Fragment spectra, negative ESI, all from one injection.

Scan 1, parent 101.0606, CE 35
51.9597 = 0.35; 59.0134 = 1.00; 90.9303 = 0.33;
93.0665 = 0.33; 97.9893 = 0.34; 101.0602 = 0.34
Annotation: Best ion formula, uncertain: C5H9O2-. Much of the strong signal is not assigned to this ion. RT 19.8 min.

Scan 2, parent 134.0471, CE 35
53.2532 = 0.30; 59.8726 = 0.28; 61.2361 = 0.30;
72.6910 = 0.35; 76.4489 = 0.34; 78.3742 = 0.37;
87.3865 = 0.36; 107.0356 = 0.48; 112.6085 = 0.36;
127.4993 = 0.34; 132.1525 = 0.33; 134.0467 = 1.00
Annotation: Ion formula C5H4N5-; adduct and structure open. This scan alone may not settle the call. Much of the strong signal is not assigned to this ion. RT 19.7 min.

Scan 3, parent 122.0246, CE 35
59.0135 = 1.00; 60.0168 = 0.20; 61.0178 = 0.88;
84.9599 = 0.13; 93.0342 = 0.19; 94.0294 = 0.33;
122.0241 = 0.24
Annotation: Best ion formula, uncertain: C6H4NO2-. RT 19.7 min.

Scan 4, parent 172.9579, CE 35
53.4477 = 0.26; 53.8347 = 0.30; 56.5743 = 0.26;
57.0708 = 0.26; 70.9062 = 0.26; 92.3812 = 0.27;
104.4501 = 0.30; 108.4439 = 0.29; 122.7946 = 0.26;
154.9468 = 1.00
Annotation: Likely inorganic or metal-containing ion. This scan alone may not settle the call. Confidence 0.78. RT 19.8 min.

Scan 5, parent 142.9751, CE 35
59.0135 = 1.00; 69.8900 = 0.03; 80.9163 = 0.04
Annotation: Best ion formula, uncertain: C2H4ClO5-. This ion alone may not settle the call. Confidence 0.83. The spectrum may be mixed. RT 19.8 min.

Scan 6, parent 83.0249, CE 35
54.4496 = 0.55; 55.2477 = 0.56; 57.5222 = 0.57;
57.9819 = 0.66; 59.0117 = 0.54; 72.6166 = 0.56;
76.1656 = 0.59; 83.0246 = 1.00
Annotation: Ion formula C3H3N2O-; adduct and structure open. This scan alone may not settle the call. Much of the strong signal is not assigned to this ion. RT 19.7 min.

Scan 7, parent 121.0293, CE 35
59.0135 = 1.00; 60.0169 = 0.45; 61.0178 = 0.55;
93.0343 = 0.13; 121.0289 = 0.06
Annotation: Likely formula C7H6O2 ([M-H]-, ion C7H5O2-). RT 19.8 min.

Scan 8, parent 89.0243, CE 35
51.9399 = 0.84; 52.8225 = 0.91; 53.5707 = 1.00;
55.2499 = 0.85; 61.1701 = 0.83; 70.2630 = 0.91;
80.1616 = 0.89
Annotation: Best ion formula, uncertain: C3H5O3-. Possibly formed in the source. Much of the strong signal is not assigned to this ion. RT 19.8 min.

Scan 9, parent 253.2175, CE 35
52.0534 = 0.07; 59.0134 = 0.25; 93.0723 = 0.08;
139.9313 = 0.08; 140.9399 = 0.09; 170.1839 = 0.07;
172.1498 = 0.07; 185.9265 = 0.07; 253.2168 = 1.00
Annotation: Ion formula C16H29O2-; adduct and structure open. RT 19.8 min.

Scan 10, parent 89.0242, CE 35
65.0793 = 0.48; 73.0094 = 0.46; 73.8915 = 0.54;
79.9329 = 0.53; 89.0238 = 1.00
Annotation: Best ion formula, uncertain: C3H5O3-. Possibly formed in the source. Much of the strong signal is not assigned to this ion. RT 19.7 min.

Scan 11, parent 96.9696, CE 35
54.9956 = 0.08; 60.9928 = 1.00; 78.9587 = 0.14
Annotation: Best ion formula, uncertain: CH2ClO3-. This scan alone may not settle the call. Confidence 0.88. RT 19.8 min.
Peaks: 78.9587 = CClO2- (loss of H2O); 60.9928 = CHO3- (loss of HCl)
Structure candidates, most likely first: chloromethanetriol, OC(O)(O)Cl as [M-H]- (21%); Carbonic acid, O=C(O)O as [M+Cl]- (12%); none of these (67%)

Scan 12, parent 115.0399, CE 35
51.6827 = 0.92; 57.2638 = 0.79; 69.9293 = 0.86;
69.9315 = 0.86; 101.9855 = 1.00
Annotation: Best ion formula, uncertain: C5H7O3-. This scan alone may not settle the call. Much of the strong signal is not assigned to this ion. The spectrum may be mixed. RT 19.8 min.

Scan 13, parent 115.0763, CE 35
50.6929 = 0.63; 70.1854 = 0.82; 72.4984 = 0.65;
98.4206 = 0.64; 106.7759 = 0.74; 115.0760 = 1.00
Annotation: Ion formula C6H11O2-; adduct and structure open. This scan alone may not settle the call. Much of the strong signal is not assigned to this ion. The spectrum may be mixed. RT 19.8 min.

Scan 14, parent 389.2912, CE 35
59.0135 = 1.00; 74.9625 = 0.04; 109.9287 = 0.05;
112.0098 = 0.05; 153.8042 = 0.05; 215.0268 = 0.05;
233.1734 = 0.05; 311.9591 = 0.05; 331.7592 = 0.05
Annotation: Best ion formula, uncertain: C21H41O6-. Confidence 0.73. RT 19.7 min.
Peaks: 59.0135 = C2H3O2-

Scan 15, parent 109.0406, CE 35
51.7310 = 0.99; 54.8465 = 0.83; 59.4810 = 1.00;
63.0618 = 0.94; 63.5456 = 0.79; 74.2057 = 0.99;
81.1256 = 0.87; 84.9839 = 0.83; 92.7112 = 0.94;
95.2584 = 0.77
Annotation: Best ion formula, uncertain: C5H5N2O-. This scan alone may not settle the call. Much of the strong signal is not assigned to this ion. The spectrum may be mixed. RT 19.7 min.

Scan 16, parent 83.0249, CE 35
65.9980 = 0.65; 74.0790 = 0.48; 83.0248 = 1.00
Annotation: Best ion formula, uncertain: C3H3N2O-. This scan alone may not settle the call. Confidence 0.88. RT 19.8 min.
Peaks: 83.0248 = C3H3N2O- precursor; 65.9980 = C3NO- (loss of NH3)
Structure candidates for C3H4N2O [M-H]-, most likely first: Cyanoacetamide, N#CCC(N)=O (20%); none of these (80%)

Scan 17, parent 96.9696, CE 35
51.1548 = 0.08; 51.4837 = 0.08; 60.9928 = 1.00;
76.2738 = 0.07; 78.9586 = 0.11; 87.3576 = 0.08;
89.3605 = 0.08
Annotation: Best ion formula, uncertain: CH2ClO3-. This scan alone may not settle the call. Confidence 0.86. RT 19.8 min.
Peaks: 78.9586 = CClO2- (loss of H2O); 60.9928 = CHO3- (loss of HCl)
Structure candidates, most likely first: chloromethanetriol, OC(O)(O)Cl as [M-H]- (21%); Carbonic acid, O=C(O)O as [M+Cl]- (12%); none of these (67%)

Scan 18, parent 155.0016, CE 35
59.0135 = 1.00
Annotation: Best ion formula, uncertain: C3H7O5S-. The call may need more than this one scan. Confidence 0.83. RT 19.7 min.
Peaks: 59.0135 = C2H3O2- (loss of CH4O3S)
Structure candidates for C3H8O5S [M-H]-, most likely first: LLQ, O=S(=O)(O)CC(O)CO (45%); 2,2-dihydroxypropane-1-sulfonic acid, CC(O)(O)CS(=O)(=O)O (3%); none of these (52%)

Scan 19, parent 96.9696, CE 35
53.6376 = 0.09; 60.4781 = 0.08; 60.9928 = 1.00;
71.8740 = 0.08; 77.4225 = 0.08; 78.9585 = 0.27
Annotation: Likely formula CH3ClO3 ([M-H]-, ion CH2ClO3-). This scan alone may not settle the call. Confidence 0.70. RT 19.7 min.
Peaks: 78.9585 = CClO2- (loss of H2O); 60.9928 = CHO3- (loss of HCl)
Structure candidates, most likely first: chloromethanetriol, OC(O)(O)Cl as [M-H]- (21%); Carbonic acid, O=C(O)O as [M+Cl]- (13%); none of these (66%)

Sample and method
Organism: Vibrio cholerae
Instrument: Thermo Fusion Orbitrap
Method: hilic neg
Material: bacterial cells
Strain: N16961 background
Dataset: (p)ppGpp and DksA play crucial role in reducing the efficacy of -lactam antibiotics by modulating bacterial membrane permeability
